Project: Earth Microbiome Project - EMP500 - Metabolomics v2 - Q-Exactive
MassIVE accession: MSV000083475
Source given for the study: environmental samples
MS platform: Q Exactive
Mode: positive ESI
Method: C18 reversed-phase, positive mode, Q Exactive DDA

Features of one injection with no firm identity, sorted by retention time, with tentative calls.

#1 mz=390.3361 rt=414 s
390.339  1.00 C25H44NO2+ (precursor), 126.102  0.65, 99.044  0.44 C5H7O2+, 91.054  0.30 C7H7+, 119.085  0.30 C9H11+, 67.055  0.26 C5H7+, 81.070  0.23 C6H9+, 79.054  0.21 C6H7+, 93.070  0.21 C7H9+, 105.070  0.19 C8H9+, 331.263  0.18 C22H35O2+, 83.060  0.18, 95.085  0.17 C7H11+, 131.085  0.15 C10H11+, 133.101  0.13 C10H13+, 107.085  0.13 C8H11+, 69.070  0.13 C5H9+, 117.070  0.12 C9H9+
Annotation: Ion formula probably C25H44NO2+. (p = 0.89)

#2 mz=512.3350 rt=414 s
106.050  1.00 C3H8NO3+, 75.044  0.72 C3H7O2+, 88.039  0.54 C3H6NO2+, 98.984  0.35 H4O4P+, 71.086  0.27 C5H11+, 57.070  0.27 C4H9+, 60.045  0.26 C2H6NO+, 198.079  0.22, 85.101  0.22 C6H13+, 155.010  0.22 C3H8O5P+, 57.034  0.16 C3H5O+, 412.322  0.14, 327.327  0.11, 425.302  0.10 C21H46O6P+, 60.081  0.08 C3H10N+, 81.070  0.08 C6H9+, 407.291  0.07 C21H44O5P+, 111.117  0.06 C8H15+
Annotation: Probably LPS O-18:0, C24H50NO8P, as [M+H]+. (p = 0.74)

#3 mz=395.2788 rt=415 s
395.281  1.00 C23H39O5+ (precursor), 303.231  0.88 C20H31O2+, 179.143  0.65 C12H19O+, 123.080  0.14 C8H11O+, 205.159  0.12 C14H21O+, 336.327  0.11, 95.086  0.09 C7H11+, 114.103  0.09, 275.238  0.08 C19H31O+, 121.101  0.08 C9H13+, 81.070  0.07 C6H9+, 107.085  0.07 C8H11+, 119.086  0.07 C9H11+, 109.101  0.06 C8H13+, 177.128  0.06 C12H17O+, 67.055  0.06 C5H7+, 69.070  0.06 C5H9+, 247.170  0.06 C16H23O2+
Annotation: Ion C23H39O5+, likely [M+H]+ of C23H38O5; structure open. (p = 0.86).
Chance of each structure for C23H38O5 [M+H]+: CCCCCc1oc(C=CCCCCCCC(=O)OCC(O)CO)c(C)c1C (in silico) (0.12); something else (0.88)

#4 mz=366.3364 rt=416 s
307.263  1.00 C20H35O2+, 366.337  0.70 C23H44NO2+ (precursor), 81.070  0.43 C6H9+, 95.086  0.38 C7H11+, 67.055  0.24 C5H7+, 109.101  0.16 C8H13+, 69.070  0.14 C5H9+, 83.086  0.08 C6H11+, 55.055  0.08 C4H7+, 123.117  0.07 C9H15+, 93.070  0.06 C7H9+, 107.085  0.05 C8H11+, 79.054  0.04 C6H7+, 97.101  0.04, 121.101  0.04, 60.081  0.03, 105.070  0.03, 135.117  0.02
Annotation: Tentatively the lipid FA 18:2 ester of choline (C23H44NO2, [M]+). (p = 0.65)

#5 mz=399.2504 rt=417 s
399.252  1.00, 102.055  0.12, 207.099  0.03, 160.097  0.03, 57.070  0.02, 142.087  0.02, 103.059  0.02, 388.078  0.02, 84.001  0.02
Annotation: The ion is C23H36NaO4+. Another ion of the same compound would help confirm this.

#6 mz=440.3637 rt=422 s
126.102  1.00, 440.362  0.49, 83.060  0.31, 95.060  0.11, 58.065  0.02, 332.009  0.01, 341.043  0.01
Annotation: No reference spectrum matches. Ranked ion formulas (unconfirmed): C28H46N3O+ 0.82. The first would be C28H45N3O as [M+H]+. If C28H46N3O+: peaks explained: 126.102 C6H12N3+, 95.060 C5H7N2+, 83.060 C4H7N2+.

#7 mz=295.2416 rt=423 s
295.242  1.00 C22H31+ (precursor), 213.163  0.31 C16H21+, 183.117  0.26 C14H15+, 211.148  0.21 C16H19+, 225.164  0.18 C17H21+, 169.101  0.17 C13H13+, 227.179  0.17 C17H23+, 143.085  0.10 C11H11+, 157.101  0.10 C12H13+, 253.195  0.09 C19H25+, 95.085  0.09 C7H11+, 129.070  0.09 C10H9+, 141.070  0.08 C11H9+, 197.132  0.08 C15H17+, 81.070  0.08 C6H9+, 155.085  0.08 C12H11+, 131.085  0.07 C10H11+, 239.180  0.06 C18H23+
Annotation: Ion formula probably C22H31+. (p = 0.88)

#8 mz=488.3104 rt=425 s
445.268  1.00 C21H43NaO6P+, 176.992  0.43 C3H7NaO5P+, 488.311  0.13 C23H48NNaO6P+ (precursor), 427.259  0.10 C21H41NaO5P+, 120.966  0.09, 145.997  0.07 C2H6NNaO3P+, 195.003  0.05 C3H9NaO6P+, 365.302  0.03, 334.308  0.02
Annotation: Probably LPE O-18:1, C23H48NO6P, as [M+Na]+. (p = 0.72)

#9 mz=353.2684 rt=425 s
261.221  1.00 C18H29O+, 81.070  1.00 C6H9+, 95.085  0.93 C7H11+, 93.070  0.91 C7H9+, 121.101  0.75 C9H13+, 243.211  0.74 C18H27+, 67.055  0.69 C5H7+, 107.085  0.68 C8H11+, 135.117  0.66 C10H15+, 163.148  0.59 C12H19+, 149.132  0.41 C11H17+, 79.054  0.40 C6H7+, 177.164  0.37 C13H21+, 173.132  0.36 C13H17+, 131.085  0.34 C10H11+, 233.226  0.34 C17H29+, 109.101  0.33 C8H13+, 159.117  0.32 C12H15+
Annotation: Tentatively the lipid MG 18:3 (C21H36O4, [M+H]+). (p = 0.57)

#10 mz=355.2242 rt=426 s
355.224  1.00 C21H32NaO3+ (precursor), 171.138  0.13 C10H19O2+, 95.085  0.10 C7H11+, 81.070  0.09 C6H9+, 99.080  0.09 C6H11O+, 296.264  0.06, 67.055  0.06 C5H7+, 71.086  0.06 C5H11+, 159.117  0.05 C12H15+, 107.085  0.05 C8H11+, 157.102  0.04 C12H13+, 93.070  0.04 C7H9+, 83.086  0.04 C6H11+, 149.133  0.04 C11H17+, 135.117  0.04 C10H15+, 164.152  0.04, 131.086  0.04 C10H11+, 263.226  0.03
Annotation: Tentatively the lipid FA 20:5;O methyl ester (C21H32O3, [M+Na]+). A better scan would help confirm this. (p = 0.57)

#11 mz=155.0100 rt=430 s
98.984  1.00 H4O4P+, 57.034  0.12 C3H5O+, 155.010  0.12 C3H8O5P+ (precursor), 113.964  0.06, 131.974  0.03, 72.937  0.03, 116.995  0.02, 90.948  0.02
Annotation: The ion is C3H8O5P+. (p = 1.00).
Chance of each structure: Glycerol 3-phosphate, O=P(O)(O)OCC(O)CO as [M+H-H2O]+ (0.30); glycerol 1,2-cyclic phosphate, O=P1(O)OCC(CO)O1 as [M+H]+ (0.04); something else (0.66)

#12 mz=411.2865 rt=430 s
113.000  1.00 CH6O4P+, 75.044  0.38 C3H7O2+, 71.086  0.32 C5H11+, 57.070  0.32 C4H9+, 85.101  0.21 C6H13+, 57.034  0.16 C3H5O+, 69.070  0.09 C5H9+, 393.237  0.07, 101.096  0.07 C6H13O+, 347.259  0.04, 97.101  0.04, 83.086  0.03, 59.049  0.02, 147.116  0.02, 99.117  0.02, 81.070  0.02, 279.950  0.02, 379.283  0.02
Annotation: Tentatively mlpa(O-16:0), CCCCCCCCCCCCCCCCOCC(O)COP(=O)(O)OC or a related isomer (C20H43O6P, [M+H]+). Likely class: Glycerophospholipids. (p = 0.62).
Chance of each structure for C20H43O6P [M+H]+: mlpa(O-16:0), CCCCCCCCCCCCCCCCOCC(O)COP(=O)(O)OC (0.62); something else (0.38)

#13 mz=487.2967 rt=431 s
375.172  1.00 C21H28O4P+, 319.109  0.53 C17H20O4P+, 263.047  0.38 C13H12O4P+, 57.070  0.37 C4H9+, 431.233  0.15 C25H36O4P+, 263.019  0.02, 86.060  0.01, 336.665  0.01, 204.011  0.01, 58.994  0.01
Annotation: [M+H]+ of C29H43O4P; best candidate, uncertain: CC(C)(C)c1cc2c(c(C(C)(C)C)c1)OP(=O)(O)Oc1c(cc(C(C)(C)C)cc1C(C)(C)C)C2. Likely class: Organic phosphoric acids and derivatives. (p = 0.53).
Chance of each structure for C29H43O4P [M+H]+: CC(C)(C)c1cc2c(c(C(C)(C)C)c1)OP(=O)(O)Oc1c(cc(C(C)(C)C)cc1C(C)(C)C)C2 (0.53); CC(C)(C)c1ccc2c(C(C)(C)C)c1Cc1c(C(C)(C)C)ccc(c1C(C)(C)C)OP(=O)(O)O2 (0.04); COP1(=O)Oc2c(cc(C(C)(C)C)cc2C(C)(C)C)-c2cc(C(C)(C)C)cc(C(C)(C)C)c2O1 (0.04); CC(C)(C)c1cc2c(c(C(C)(C)C)c1)Cc1c(cc(C(C)(C)C)cc1C(C)(C)C)OP(=O)(O)O2 (0.04); something else (0.35)

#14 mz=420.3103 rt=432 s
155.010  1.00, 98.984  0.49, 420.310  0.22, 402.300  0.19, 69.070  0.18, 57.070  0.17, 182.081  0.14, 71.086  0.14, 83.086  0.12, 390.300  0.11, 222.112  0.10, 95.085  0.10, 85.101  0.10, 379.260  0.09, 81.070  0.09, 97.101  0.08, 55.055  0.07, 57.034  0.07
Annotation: Ion formula probably C25H42NO4+. Some main peaks are unassigned, so the spectrum may be mixed.

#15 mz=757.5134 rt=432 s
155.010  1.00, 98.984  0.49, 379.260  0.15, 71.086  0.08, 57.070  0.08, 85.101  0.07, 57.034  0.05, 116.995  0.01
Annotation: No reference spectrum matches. Ranked ion formulas (unconfirmed): C43H75NaO7P+ 0.17. By mass alone: 85.101 C6H13+, 71.086 C5H11+, 57.070 C4H9+, 57.034 C3H5O+.

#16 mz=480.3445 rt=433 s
308.331  1.00 C21H42N+, 326.342  0.25 C21H44NO+, 98.096  0.23 C6H12N+, 480.345  0.15 C24H51NO6P+ (precursor), 462.334  0.08 C24H49NO5P+, 98.984  0.05 H4O4P+, 173.021  0.04 C3H10O6P+, 155.010  0.04 C3H8O5P+, 62.061  0.03, 69.070  0.03, 97.101  0.03, 83.086  0.03, 406.308  0.02, 142.027  0.02, 198.052  0.02, 57.070  0.02, 81.070  0.02, 71.086  0.01
Annotation: Probably LPE O-19:1, C24H50NO6P, as [M+H]+. (p = 0.83)

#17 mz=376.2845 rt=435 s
116.071  1.00 C5H10NO2+, 90.055  0.56 C3H8NO2+, 70.065  0.46 C4H8N+, 287.237  0.23 C20H31O+, 376.281  0.18 C23H38NO3+ (precursor), 269.226  0.16 C20H29+, 203.179  0.15 C15H23+, 119.085  0.14 C9H11+, 121.101  0.13 C9H13+, 133.101  0.13 C10H13+, 95.085  0.12 C7H11+, 81.070  0.11 C6H9+, 105.070  0.10 C8H9+, 93.070  0.09 C7H9+, 67.055  0.08 C5H7+, 131.085  0.08 C10H11+, 107.086  0.08 C8H11+, 147.117  0.08 C11H15+
Annotation: Tentatively the lipid FA 20:4 amide of alanine (C23H37NO3, [M+H]+). (p = 0.75)

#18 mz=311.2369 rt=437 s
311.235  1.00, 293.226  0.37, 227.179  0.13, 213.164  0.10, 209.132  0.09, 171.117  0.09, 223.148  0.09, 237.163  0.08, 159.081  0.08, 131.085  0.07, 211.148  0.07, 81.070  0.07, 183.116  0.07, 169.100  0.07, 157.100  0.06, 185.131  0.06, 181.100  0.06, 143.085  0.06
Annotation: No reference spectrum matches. Ranked ion formulas (unconfirmed): C22H31O+ 0.93. If C22H31O+: assigned ions: 293.226 C22H29+, 237.163 C18H21+, 227.179 C17H23+, 223.148 C17H19+, 213.164 C16H21+, 211.148 C16H19+, 209.132 C16H17+, 181.100 C14H13+, 171.117 C13H15+, 169.100 C13H13+, 159.081 C11H11O+, 157.100 C12H13+, 143.085 C11H11+, 131.085 C10H11+, 81.070 C6H9+. Mass differences fit H2O to 293.226.

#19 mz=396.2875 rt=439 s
155.010  1.00 C3H8O5P+, 98.984  0.45 H4O4P+, 137.096  0.25 C9H13O+, 69.070  0.23 C5H9+, 88.112  0.22, 106.050  0.22, 95.085  0.17 C7H11+, 57.070  0.16 C4H9+, 93.070  0.16 C7H9+, 379.261  0.15 C19H40O5P+, 71.086  0.15 C5H11+, 119.085  0.13 C9H11+, 145.101  0.10 C11H13+, 121.101  0.09 C9H13+, 67.055  0.09 C5H7+, 81.070  0.09 C6H9+, 60.045  0.09, 91.054  0.08 C7H7+
Annotation: The ion is C19H43NO5P+. A better scan would help confirm this. (p = 0.96)

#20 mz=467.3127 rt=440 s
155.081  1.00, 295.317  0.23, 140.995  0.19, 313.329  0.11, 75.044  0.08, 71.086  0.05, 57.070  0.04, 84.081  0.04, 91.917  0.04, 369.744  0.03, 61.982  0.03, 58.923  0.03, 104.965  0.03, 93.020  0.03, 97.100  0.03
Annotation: Ion formula probably C28H44NaO4+. Another ion of the same compound would help confirm this. Some main peaks are unassigned, so the spectrum may be mixed.

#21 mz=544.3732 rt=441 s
104.107  1.00 C5H14NO+, 485.300  0.42 C24H47NaO6P+, 86.096  0.22 C5H12N+, 544.374  0.09 C27H56NNaO6P+ (precursor), 146.982  0.09 C2H5NaO4P+, 155.081  0.05, 164.992  0.03, 156.085  0.01, 160.997  0.01, 60.081  0.01, 187.013  0.01, 71.073  0.01
Annotation: Probably LPC O-19:1, C27H56NO6P, as [M+Na]+. (p = 0.80)

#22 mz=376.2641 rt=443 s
86.060  1.00 C4H8NO+, 145.101  0.71 C11H13+, 119.085  0.33 C9H11+, 159.117  0.28 C12H15+, 376.262  0.17 C26H34NO+ (precursor), 230.154  0.07 C15H20NO+, 117.070  0.07 C9H9+, 185.132  0.06 C14H17+, 131.085  0.04, 344.227  0.03, 157.101  0.03, 249.163  0.02, 69.070  0.02, 98.060  0.02, 250.167  0.02, 171.116  0.02, 270.185  0.01, 358.244  0.01
Annotation: Ion formula probably C26H34NO+. (p = 0.58)

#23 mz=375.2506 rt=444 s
343.224  1.00 C20H32NaO3+, 357.240  0.75 C21H34NaO3+, 375.251  0.70 C21H36NaO4+ (precursor), 69.070  0.41 C5H9+, 249.163  0.30, 250.171  0.19, 251.179  0.18 C19H23+, 83.086  0.12 C6H11+, 157.101  0.10 C12H13+, 235.148  0.10, 223.148  0.09, 57.070  0.09 C4H9+, 179.143  0.07 C12H19O+, 209.132  0.07, 211.147  0.06, 195.117  0.06 C15H15+, 81.070  0.06 C6H9+, 95.085  0.04 C7H11+
Annotation: Ion C21H36NaO4+, likely [M+Na]+ of C21H36O4; structure open. (p = 0.76)

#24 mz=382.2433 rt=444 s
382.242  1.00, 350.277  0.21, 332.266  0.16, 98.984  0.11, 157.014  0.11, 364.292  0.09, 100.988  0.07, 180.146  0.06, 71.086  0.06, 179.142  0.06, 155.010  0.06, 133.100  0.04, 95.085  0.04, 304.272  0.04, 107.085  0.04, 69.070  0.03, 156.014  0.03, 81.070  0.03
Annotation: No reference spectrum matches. No formula scored well. By mass alone: 95.085 C7H11+, 81.070 C6H9+, 71.086 C5H11+, 69.070 C5H9+.

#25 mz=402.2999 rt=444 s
90.055  1.00 C3H8NO2+, 116.071  0.80 C5H10NO2+, 70.065  0.39 C4H8N+, 313.253  0.30 C22H33O+, 131.085  0.14 C10H11+, 145.101  0.13 C11H13+, 119.086  0.12 C9H11+, 121.101  0.10 C9H13+, 339.165  0.10, 136.062  0.09, 109.101  0.09 C8H13+, 81.070  0.08 C6H9+, 104.857  0.08, 57.070  0.08 C4H9+, 79.054  0.07 C6H7+, 98.100  0.07
Annotation: Tentatively the lipid FA 22:5 amide of alanine (C25H39NO3, [M+H]+). (p = 0.68)
